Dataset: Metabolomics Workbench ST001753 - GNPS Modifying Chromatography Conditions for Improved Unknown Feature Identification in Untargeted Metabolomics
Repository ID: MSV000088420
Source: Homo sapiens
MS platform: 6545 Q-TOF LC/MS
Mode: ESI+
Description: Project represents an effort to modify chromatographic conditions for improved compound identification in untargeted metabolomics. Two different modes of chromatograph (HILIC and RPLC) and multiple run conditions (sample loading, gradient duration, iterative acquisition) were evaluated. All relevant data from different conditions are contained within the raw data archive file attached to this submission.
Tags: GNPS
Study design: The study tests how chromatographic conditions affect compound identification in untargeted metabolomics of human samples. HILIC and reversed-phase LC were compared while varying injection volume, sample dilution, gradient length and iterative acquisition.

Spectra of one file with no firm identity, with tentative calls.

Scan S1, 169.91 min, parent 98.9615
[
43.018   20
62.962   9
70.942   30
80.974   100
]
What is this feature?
Likely inorganic or metal-containing ion.

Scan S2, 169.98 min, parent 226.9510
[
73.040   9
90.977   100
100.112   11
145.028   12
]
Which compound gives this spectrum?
No annotation.

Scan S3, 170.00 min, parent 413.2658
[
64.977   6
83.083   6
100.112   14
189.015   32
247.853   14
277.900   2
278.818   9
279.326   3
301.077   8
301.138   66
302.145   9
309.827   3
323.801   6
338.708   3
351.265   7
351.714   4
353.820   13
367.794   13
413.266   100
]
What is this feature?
Composition C24H38NaO4+; not identified further.
